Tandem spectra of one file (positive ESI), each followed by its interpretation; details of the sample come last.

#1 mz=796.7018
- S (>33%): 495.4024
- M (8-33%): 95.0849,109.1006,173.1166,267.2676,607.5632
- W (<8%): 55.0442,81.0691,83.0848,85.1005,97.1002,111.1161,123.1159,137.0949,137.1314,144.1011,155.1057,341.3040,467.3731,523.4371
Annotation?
Small ions: 173.1166 C9H17O3+, 155.1057 C9H15O2+, 109.1006 C8H13+, 97.1002 C7H13+, 95.0849 C7H11+. Formula: undetermined. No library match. Eluted at 12.4 min.

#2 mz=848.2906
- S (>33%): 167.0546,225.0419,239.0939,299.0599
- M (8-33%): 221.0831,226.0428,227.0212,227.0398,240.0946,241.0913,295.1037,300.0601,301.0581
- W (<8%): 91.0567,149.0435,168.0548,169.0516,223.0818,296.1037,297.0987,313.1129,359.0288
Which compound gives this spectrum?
Small ions: 168.0548 C10H6N3+, 149.0435 C5H9O5+. Formula: undetermined. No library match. Eluted at 11.9 min.

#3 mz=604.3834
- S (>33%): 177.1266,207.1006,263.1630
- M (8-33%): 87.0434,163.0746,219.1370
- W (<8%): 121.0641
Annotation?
[M+NH4]+ of C34H50O8; best candidate, uncertain: Cc1cc(CCC(=O)OCCOCCOCCOC(=O)CCc2cc(C)c(O)c(C(C)(C)C)c2)cc(C(C)(C)C)c1O. Class: Benzene and substituted derivatives. Estimated probability 0.56. Eluted at 10.1 min.
Possible structures for C34H50O8 [M+NH4]+ (probability): 56% Cc1cc(CCC(=O)OCCOCCOCCOC(=O)CCc2cc(C)c(O)c(C(C)(C)C)c2)cc(C(C)(C)C)c1O | 44% something else

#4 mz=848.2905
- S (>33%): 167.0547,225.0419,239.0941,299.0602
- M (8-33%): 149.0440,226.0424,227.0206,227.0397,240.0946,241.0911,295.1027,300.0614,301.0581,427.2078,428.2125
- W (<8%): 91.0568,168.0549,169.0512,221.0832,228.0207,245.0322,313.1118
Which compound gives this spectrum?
Small ions: 168.0549 C10H6N3+, 149.0440 C5H9O5+. Formula: undetermined. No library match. Eluted at 12.3 min.

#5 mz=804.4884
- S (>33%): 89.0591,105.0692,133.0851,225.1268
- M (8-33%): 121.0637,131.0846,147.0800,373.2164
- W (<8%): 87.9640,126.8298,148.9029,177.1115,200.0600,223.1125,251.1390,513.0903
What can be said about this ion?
Best ion formula, uncertain: C44H70NO12+. Estimated probability 0.76. Eluted at 9.7 min.

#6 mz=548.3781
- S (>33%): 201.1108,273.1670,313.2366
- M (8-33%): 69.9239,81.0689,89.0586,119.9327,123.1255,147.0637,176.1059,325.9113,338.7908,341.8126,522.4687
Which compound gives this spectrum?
C28H54NO9+; most likely C28H50O9 as [M+NH4]+. No structure assigned. Class: Fatty Acyls. This scan alone may not settle the call. Estimated probability 0.92. Eluted at 10.3 min.

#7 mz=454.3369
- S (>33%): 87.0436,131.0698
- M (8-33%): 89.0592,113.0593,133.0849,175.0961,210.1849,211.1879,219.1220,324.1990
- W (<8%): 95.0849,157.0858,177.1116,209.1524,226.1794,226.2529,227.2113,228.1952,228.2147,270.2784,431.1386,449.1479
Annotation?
Best ion formula, uncertain: C22H48NO8+. Estimated probability 0.67. Eluted at 9.4 min.

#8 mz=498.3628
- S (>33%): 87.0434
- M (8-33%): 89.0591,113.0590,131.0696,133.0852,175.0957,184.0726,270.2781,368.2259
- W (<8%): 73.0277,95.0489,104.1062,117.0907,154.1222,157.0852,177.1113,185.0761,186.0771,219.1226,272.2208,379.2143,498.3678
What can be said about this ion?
Best ion formula, uncertain: C24H52NO9+. Estimated probability 0.81. Eluted at 9.4 min.

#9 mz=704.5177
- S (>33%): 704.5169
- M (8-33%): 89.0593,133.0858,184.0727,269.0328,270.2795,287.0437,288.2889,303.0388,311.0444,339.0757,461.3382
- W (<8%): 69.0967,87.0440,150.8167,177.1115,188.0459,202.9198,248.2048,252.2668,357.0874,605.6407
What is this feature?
Small ions: 89.0593 C4H9O2+, 87.0440 C4H7O2+. Formula: undetermined. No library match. Eluted at 9.1 min.

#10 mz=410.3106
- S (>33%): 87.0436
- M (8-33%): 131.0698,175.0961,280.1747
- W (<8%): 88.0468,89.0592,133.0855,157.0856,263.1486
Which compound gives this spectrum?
[M+NH4]+ of C20H40O7; a weak lead is CCCCCCCCOCCOCCOCCOCCOCCOC(C)=O or something close to it. Class: Carboxylic acids and derivatives. Estimated probability 0.51. Eluted at 9.4 min.
Possible structures for C20H40O7 [M+NH4]+ (probability): 41% CCCCCCCCOCCOCCOCCOCCOCCOC(C)=O | 6% CCCCCCCCOCCOCCOCCOCCOCCC(=O)OC | 53% something else

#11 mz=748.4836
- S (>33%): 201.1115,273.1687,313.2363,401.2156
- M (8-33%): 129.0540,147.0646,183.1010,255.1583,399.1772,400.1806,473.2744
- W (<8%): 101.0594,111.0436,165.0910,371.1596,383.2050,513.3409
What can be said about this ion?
C38H70NO13+; most likely C38H66O13 as [M+NH4]+. No structure assigned. Estimated probability 0.81. Eluted at 10.6 min.

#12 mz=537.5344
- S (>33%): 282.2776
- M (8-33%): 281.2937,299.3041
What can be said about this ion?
Likely N-[2-(hexadecanoylamino)ethyl]hexadecanamide, CCCCCCCCCCCCCCCC(=O)NCCNC(=O)CCCCCCCCCCCCCCC or a close isomer (C34H68N2O2, [M+H]+). Class: Fatty Acyls. Estimated probability 0.73. Eluted at 11.2 min.
Possible structures for C34H68N2O2 [M+H]+ (probability): 73% N-[2-(hexadecanoylamino)ethyl]hexadecanamide, CCCCCCCCCCCCCCCC(=O)NCCNC(=O)CCCCCCCCCCCCCCC | 4% 2-hexyl-N-[2-(2-hexyldecanoylamino)ethyl]decanamide, CCCCCCCCC(CCCCCC)C(=O)NCCNC(=O)C(CCCCCC)CCCCCCCC | 23% something else

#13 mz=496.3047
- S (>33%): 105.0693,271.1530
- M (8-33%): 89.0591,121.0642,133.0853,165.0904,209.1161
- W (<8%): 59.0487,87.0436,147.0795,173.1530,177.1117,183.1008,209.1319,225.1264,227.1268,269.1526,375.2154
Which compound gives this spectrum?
Small ions: 165.0904 C10H13O2+, 133.0853 C6H13O3+, 121.0642 C8H9O+, 105.0693 C8H9+, 89.0591 C4H9O2+. Formula: undetermined. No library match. Eluted at 9.8 min.

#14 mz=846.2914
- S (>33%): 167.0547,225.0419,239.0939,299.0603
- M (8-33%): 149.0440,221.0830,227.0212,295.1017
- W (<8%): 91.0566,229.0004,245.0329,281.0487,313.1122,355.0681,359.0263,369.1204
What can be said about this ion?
Reads as siloxane background ion. Estimated probability 0.95. Eluted at 12.1 min.

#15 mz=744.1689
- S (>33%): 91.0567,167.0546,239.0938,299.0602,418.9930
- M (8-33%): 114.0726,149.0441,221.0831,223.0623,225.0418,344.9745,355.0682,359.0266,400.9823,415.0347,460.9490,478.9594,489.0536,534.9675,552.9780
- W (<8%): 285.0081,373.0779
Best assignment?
Reads as siloxane background ion. Estimated probability 0.95. Eluted at 11.3 min.

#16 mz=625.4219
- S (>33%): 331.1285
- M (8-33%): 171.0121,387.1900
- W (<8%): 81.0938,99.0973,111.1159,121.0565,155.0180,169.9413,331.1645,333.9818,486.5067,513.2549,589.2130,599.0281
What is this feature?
Formula candidates: C35H62O7P+, score 0.60. Top candidate: [M+H]+ of C35H61O7P. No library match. Eluted at 11.8 min.

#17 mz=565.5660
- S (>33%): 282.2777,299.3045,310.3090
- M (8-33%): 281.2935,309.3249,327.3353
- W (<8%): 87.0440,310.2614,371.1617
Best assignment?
Likely N-[2-(hexadecanoylamino)ethyl]octadecanamide, CCCCCCCCCCCCCCCCCC(=O)NCCNC(=O)CCCCCCCCCCCCCCC or a close isomer (C36H72N2O2, [M+H]+). Class: Fatty Acyls. Estimated probability 0.73. Eluted at 11.9 min.
Possible structures for C36H72N2O2 [M+H]+ (probability): 73% N-[2-(hexadecanoylamino)ethyl]octadecanamide, CCCCCCCCCCCCCCCCCC(=O)NCCNC(=O)CCCCCCCCCCCCCCC | 27% something else

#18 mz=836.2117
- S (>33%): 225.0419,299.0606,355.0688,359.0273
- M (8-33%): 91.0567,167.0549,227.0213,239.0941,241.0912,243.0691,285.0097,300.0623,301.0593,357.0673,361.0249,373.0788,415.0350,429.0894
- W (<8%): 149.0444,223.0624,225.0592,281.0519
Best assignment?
Reads as siloxane background ion. Estimated probability 0.95. Eluted at 13.2 min.

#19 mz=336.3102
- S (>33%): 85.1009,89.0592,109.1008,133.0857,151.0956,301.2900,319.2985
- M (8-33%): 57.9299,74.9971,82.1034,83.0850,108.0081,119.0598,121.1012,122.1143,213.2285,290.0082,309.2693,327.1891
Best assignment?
Best ion formula, uncertain: C18H42NO4+. Estimated probability 0.51. Eluted at 10.9 min.

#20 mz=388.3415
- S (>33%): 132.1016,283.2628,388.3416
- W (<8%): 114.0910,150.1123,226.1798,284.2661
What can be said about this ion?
Likely 2-[bis(2-hydroxyethyl)amino]ethyl hexadecanoate, CCCCCCCCCCCCCCCC(=O)OCCN(CCO)CCO or a close isomer (C22H45NO4, [M+H]+). Class: Fatty Acyls. Estimated probability 0.71. Eluted at 9.2 min.
Possible structures for C22H45NO4 [M+H]+ (probability): 71% 2-[bis(2-hydroxyethyl)amino]ethyl hexadecanoate, CCCCCCCCCCCCCCCC(=O)OCCN(CCO)CCO | 29% something else

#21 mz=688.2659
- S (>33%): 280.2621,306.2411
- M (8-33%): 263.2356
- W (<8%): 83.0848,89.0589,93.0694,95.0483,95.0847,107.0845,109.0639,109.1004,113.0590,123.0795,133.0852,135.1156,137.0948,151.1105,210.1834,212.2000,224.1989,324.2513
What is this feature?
Formula candidates: C27H46NO19+, score 0.32. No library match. Eluted at 10.8 min.

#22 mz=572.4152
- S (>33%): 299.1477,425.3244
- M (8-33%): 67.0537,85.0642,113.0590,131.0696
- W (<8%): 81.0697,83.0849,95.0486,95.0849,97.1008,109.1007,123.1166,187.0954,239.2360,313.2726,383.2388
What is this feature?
Best ion formula, uncertain: C31H58NO8+. Eluted at 11.2 min.

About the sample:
Acquired on: LTQ Orbitrap Elite
Run details: method: positive mode DDA LC-MS/MS, LTQ Orbitrap Elite; run type: blank
Dataset: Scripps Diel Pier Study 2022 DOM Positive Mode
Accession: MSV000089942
